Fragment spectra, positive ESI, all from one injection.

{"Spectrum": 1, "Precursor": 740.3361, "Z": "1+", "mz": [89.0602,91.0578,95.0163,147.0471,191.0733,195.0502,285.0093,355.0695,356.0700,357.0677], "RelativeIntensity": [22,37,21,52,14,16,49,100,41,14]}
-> By mass alone: 89.0602 C4H9O2+. Eluted at 5.8 min.

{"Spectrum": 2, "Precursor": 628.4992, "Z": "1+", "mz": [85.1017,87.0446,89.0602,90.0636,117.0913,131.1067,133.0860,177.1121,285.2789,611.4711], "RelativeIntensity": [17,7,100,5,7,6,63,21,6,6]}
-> Tentatively CCCCCCCCCCCCCCOCCOCCOCCOCCOCCOCCOCCOCCOCCO or a related isomer (C32H66O10, [M+NH4]+). Estimated probability 0.68. Eluted at 5.8 min.
Candidates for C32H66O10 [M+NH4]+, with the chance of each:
  CCCCCCCCCCCCCCOCCOCCOCCOCCOCCOCCOCCOCCOCCO (68%)
  other (32%)
Peak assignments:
  m/z 85.1017 C6H13+
  m/z 87.0446 C4H7O2+
  m/z 89.0602 C4H9O2+
  m/z 117.0913 C6H13O2+
  m/z 131.1067 C7H15O2+
  m/z 133.0860 C6H13O3+
  m/z 177.1121 C8H17O4+
  m/z 285.2789 C18H37O2+
  m/z 611.4711 C32H67O10+ (loss of NH3)

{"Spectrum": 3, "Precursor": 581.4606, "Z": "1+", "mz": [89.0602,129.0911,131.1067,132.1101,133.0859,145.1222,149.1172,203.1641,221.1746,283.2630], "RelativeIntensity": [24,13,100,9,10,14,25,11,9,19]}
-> Best ion formula, uncertain: C31H65O9+. A better scan would help confirm this. Estimated probability 0.72. Eluted at 5.8 min.
Candidates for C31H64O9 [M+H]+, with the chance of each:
  CCCCCCCCCCCCCCCOCCOCCOCCOCCOCCOCCOCCOCCO (24%)
  other (76%)
Peak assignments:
  m/z 129.0911 C7H13O2+
  m/z 131.1067 C7H15O2+
  m/z 145.1222 C8H17O2+
  m/z 149.1172 C7H17O3+
  m/z 203.1641 C11H23O3+
  m/z 221.1746 C11H25O4+
  m/z 283.2630 C18H35O2+

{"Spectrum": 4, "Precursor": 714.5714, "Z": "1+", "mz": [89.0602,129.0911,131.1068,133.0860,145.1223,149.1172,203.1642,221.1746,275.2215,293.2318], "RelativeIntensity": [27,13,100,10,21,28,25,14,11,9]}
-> Likely formula C37H76O11 ([M+NH4]+, ion C37H80NO11+). A better scan would help confirm this. Estimated probability 0.80. Eluted at 5.8 min.
Candidates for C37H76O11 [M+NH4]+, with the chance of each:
  CCCCCCCCCCCCCCCCCOCCOCCOCCOCCOCCOCCOCCOCCOCCOCCO (28%)
  CCCCCCCCCCCCCCCOCCOCCOCCOCCOCCOCCOCCOCCOCCOCCOCC (5%)
  other (67%)
Peak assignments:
  m/z 129.0911 C7H13O2+
  m/z 131.1068 C7H15O2+
  m/z 145.1223 C8H17O2+
  m/z 149.1172 C7H17O3+
  m/z 203.1642 C11H23O3+
  m/z 221.1746 C11H25O4+
  m/z 275.2215 C15H31O4+
  m/z 293.2318 C15H33O5+

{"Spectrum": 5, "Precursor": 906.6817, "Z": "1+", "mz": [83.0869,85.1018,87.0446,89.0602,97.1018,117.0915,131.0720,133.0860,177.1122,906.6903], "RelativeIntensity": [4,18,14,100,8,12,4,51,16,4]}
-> By mass alone: 133.0860 C6H13O3+, 117.0915 C6H13O2+, 97.1018 C7H13+, 89.0602 C4H9O2+, 87.0446 C4H7O2+, 85.1018 C6H13+. Eluted at 5.8 min.

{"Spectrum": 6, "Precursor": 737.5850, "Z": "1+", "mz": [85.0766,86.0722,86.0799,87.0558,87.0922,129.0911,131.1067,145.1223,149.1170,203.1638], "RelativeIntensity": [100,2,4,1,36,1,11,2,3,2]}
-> By mass alone: 131.1067 C7H15O2+, 87.0922 C4H11N2+, 85.0766 C4H9N2+. Eluted at 5.8 min.

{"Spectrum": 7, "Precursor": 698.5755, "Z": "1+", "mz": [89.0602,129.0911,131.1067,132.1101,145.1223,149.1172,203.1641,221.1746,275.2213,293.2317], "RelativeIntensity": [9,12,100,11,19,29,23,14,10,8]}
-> By mass alone: 149.1172 C7H17O3+, 145.1223 C8H17O2+, 131.1067 C7H15O2+, 129.0911 C7H13O2+, 89.0602 C4H9O2+. Eluted at 5.9 min.

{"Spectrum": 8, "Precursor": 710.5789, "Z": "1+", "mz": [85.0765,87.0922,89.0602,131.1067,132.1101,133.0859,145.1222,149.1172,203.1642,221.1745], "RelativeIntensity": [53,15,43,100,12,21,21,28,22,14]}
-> By mass alone: 149.1172 C7H17O3+, 133.0859 C6H13O3+, 131.1067 C7H15O2+, 89.0602 C4H9O2+, 87.0922 C4H11N2+, 85.0765 C4H9N2+. Eluted at 5.9 min.

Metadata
Source: Homo sapiens
Mass spectrometer: Q Exactive
Preparation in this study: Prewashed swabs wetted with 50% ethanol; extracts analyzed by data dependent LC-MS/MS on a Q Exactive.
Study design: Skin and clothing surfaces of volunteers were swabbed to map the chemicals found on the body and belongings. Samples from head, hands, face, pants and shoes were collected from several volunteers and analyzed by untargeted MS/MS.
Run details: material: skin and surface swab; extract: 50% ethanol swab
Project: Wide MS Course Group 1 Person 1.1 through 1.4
